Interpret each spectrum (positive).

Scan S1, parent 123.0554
Very strong: 80.049 [C5H6N+], 123.055 [precursor]
Strong: 78.034 [C5H4N+]
Medium: 96.044 [C5H6NO+]
Weak: 79.038, 102.969, 103.057
Annotation?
Likely Nicotinamide, NC(=O)c1cccnc1 (C6H6N2O, [M+H]+). Eluted at 1.0 min.
Possible structures for C6H6N2O [M+H]+ (probability): 0.90 Nicotinamide, NC(=O)c1cccnc1 | 0.10 other

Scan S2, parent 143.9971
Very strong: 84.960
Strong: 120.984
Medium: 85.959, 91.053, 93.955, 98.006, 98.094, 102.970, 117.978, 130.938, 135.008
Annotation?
Reads as inorganic or metal-containing ion. Eluted at 1.1 min.

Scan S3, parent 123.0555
Very strong: 80.049 [C5H6N+], 123.057 [precursor]
Strong: 78.033 [C5H4N+]
Medium: 96.043 [C5H6NO+]
Weak: 97.045, 105.069, 106.029 [C6H4NO+]
What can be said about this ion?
Likely Nicotinamide, NC(=O)c1cccnc1 (C6H6N2O, [M+H]+). Eluted at 1.1 min.
Possible structures for C6H6N2O [M+H]+ (probability): 0.90 Nicotinamide, NC(=O)c1cccnc1 | 0.10 other

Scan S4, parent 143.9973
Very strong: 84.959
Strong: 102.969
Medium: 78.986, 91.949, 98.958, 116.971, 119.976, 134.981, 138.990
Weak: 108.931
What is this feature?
Reads as inorganic or metal-containing ion. A better scan would help confirm this. Eluted at 1.1 min.

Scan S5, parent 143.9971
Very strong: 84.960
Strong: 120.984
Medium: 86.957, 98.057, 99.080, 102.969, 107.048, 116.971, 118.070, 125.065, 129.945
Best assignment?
Reads as inorganic or metal-containing ion. Eluted at 1.1 min.

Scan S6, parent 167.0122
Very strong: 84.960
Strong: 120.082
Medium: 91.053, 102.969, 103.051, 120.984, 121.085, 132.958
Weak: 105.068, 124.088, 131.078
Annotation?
Reads as inorganic or metal-containing ion. Eluted at 1.1 min.

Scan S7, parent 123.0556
Very strong: 80.049 [C5H6N+], 123.056 [precursor]
Strong: 96.045 [C5H6NO+]
Medium: 78.033 [C5H4N+]
Weak: 79.035, 105.030, 106.027
What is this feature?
Likely Nicotinamide, NC(=O)c1cccnc1 (C6H6N2O, [M+H]+). Likely class: Pyridines and derivatives. Eluted at 1.2 min.
Possible structures for C6H6N2O [M+H]+ (probability): 0.90 Nicotinamide, NC(=O)c1cccnc1 | 0.10 other

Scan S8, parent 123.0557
Very strong: 80.049 [C5H6N+], 123.056 [precursor]
Medium: 96.045 [C5H6NO+]
Weak: 78.031
Identity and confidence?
Likely Nicotinamide, NC(=O)c1cccnc1 (C6H6N2O, [M+H]+). A better scan would help confirm this. Eluted at 1.2 min.
Possible structures for C6H6N2O [M+H]+ (probability): 0.81 Nicotinamide, NC(=O)c1cccnc1 | 0.19 other

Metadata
MS platform: maXis
Preparation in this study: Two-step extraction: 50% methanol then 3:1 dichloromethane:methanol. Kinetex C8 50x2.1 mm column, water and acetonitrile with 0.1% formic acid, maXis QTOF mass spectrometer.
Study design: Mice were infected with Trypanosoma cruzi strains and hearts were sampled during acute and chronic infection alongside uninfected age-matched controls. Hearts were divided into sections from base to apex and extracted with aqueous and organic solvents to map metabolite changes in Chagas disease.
Run details: run type: pooled QC
Project: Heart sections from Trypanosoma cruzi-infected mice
